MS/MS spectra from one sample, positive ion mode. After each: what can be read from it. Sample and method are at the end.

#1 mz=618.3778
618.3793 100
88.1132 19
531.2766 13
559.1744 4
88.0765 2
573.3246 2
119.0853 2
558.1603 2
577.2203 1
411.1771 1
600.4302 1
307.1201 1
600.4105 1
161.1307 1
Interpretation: Small ions: 119.0853 C9H11+, 88.1132 C5H14N+, 88.0765 C4H10NO+. Ranked ion formulas (unconfirmed): C38H52NO6+ 0.16. Retention 3.5 min.

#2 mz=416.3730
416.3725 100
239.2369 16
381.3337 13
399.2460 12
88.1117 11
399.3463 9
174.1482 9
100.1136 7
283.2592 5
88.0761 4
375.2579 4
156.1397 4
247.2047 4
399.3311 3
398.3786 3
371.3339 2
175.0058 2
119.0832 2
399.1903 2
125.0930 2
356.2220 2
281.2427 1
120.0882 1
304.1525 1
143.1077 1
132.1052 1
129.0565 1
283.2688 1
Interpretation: Best ion formula, uncertain: C24H50NO4+. This scan alone may not settle the call. Retention 3.6 min.

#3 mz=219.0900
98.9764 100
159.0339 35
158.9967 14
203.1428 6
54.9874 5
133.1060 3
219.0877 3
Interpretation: Likely metal adduct ion. (p = 0.71). Retention 3.6 min.

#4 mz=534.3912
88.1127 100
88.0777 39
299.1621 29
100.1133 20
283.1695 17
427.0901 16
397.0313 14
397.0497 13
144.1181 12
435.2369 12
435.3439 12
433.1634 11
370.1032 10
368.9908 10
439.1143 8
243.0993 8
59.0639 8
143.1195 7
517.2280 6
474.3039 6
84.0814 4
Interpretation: Small ions: 100.1133 C6H14N+, 88.1127 C5H14N+. Retention 3.7 min.

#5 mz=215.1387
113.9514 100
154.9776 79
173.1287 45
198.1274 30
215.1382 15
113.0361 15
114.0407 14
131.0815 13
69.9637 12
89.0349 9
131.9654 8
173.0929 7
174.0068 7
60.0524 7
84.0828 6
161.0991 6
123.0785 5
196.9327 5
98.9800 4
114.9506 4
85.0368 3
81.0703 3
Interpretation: Best ion formula, uncertain: C10H19N2O3+. This ion alone may not settle the call. Some main peaks are unassigned, so the spectrum may be mixed. Retention 3.7 min.

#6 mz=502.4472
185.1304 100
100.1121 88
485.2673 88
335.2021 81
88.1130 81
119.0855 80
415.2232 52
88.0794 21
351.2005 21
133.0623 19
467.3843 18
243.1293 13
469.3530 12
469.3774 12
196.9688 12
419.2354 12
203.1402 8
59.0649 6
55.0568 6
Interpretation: Small ions: 119.0855 C9H11+, 100.1121 C6H14N+, 88.1130 C5H14N+. Retention 3.5 min.

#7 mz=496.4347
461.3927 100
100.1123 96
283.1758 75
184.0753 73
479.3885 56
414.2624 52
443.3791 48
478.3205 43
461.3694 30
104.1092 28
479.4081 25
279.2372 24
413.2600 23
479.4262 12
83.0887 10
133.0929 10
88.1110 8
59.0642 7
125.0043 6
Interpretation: Losses from the precursor: NH3 to 479.4081. Small ions: 100.1123 C6H14N+. Retention 3.6 min.

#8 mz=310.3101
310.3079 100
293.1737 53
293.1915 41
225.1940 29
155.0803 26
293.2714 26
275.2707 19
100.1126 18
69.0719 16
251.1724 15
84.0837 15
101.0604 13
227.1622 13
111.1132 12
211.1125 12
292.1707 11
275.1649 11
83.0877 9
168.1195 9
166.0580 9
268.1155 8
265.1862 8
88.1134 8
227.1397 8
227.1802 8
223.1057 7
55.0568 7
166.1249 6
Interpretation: Small ions: 101.0604 C5H9O2+, 100.1126 C6H14N+. Retention 3.6 min.

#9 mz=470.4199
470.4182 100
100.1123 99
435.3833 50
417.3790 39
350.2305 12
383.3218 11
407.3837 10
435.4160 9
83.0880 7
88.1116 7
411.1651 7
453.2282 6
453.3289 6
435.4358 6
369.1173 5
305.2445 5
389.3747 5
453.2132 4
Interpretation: Losses from the precursor: H2O + NH3 to 435.3833. Small ions: 100.1123 C6H14N+, 88.1116 C5H14N+. Retention 3.5 min.

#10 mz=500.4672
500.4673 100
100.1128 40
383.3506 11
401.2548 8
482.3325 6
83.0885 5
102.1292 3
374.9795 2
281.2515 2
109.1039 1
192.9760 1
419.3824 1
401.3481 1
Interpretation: Small ions: 100.1128 C6H14N+. Ranked ion formulas (unconfirmed): C30H62NO4+ 0.10. Retention 3.6 min.

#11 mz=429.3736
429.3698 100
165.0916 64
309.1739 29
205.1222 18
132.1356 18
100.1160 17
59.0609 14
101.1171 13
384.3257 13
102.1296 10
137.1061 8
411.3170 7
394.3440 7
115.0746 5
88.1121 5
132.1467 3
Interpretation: Small ions: 88.1121 C5H14N+, 59.0609 C2H7N2+. Retention 3.6 min.

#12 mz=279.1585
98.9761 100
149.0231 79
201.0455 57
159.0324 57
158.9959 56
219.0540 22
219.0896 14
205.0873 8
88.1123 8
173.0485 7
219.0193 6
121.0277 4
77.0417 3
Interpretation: Best ion formula, uncertain: C16H23O4+. Possibly formed in the source. Some main peaks are unassigned, so the spectrum may be mixed. Retention 3.6 min.

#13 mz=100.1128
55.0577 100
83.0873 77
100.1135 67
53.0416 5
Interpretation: Composition C6H14N+; not identified further. Retention 3.5 min.

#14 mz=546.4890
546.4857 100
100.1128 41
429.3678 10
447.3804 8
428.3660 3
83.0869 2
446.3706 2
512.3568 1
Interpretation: Small ions: 100.1128 C6H14N+. Ranked ion formulas (unconfirmed): C35H64NO3+ 0.34. Retention 3.6 min.

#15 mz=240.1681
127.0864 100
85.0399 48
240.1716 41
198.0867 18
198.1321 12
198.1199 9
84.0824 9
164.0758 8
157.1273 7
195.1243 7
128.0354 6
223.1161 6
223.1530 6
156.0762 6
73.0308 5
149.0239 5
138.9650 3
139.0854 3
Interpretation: Unknown. Retention 3.5 min.

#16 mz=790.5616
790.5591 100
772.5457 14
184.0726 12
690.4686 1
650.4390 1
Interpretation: Best ion formula, uncertain: C42H81NO10P+. Retention 3.6 min.

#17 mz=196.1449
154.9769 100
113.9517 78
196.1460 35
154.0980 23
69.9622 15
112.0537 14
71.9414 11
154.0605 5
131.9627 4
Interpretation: Best ion formula, uncertain: C10H18N3O+. This ion alone may not settle the call. Some main peaks are unassigned, so the spectrum may be mixed. Retention 3.5 min.

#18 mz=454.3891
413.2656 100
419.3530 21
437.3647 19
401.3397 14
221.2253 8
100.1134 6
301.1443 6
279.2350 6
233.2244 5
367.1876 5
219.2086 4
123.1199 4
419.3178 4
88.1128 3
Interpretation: Losses from the precursor: NH3 to 437.3647, H2O + NH3 to 419.3530. Retention 3.5 min.

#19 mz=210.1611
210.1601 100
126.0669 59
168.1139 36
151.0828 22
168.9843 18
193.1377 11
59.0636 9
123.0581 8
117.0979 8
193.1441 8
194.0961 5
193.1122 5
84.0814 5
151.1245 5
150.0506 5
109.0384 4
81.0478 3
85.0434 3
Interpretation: Best ion formula, uncertain: C11H20N3O+. The call may need more than this one scan. (p = 0.68). Retention 3.5 min.
Peaks:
  84.0814 C5H10N+
  126.0669 C5H8N3O+ (C6H12 lost)
  168.1139 C8H14N3O+ (C3H6 lost)
  210.1601 C11H20N3O+ precursor

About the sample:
Organism or sample type: Homo sapiens
Material: plasma
Clinical group: scleroderma, high risk, borderline pulmonary pressures
Treatment: peak exercise
Method: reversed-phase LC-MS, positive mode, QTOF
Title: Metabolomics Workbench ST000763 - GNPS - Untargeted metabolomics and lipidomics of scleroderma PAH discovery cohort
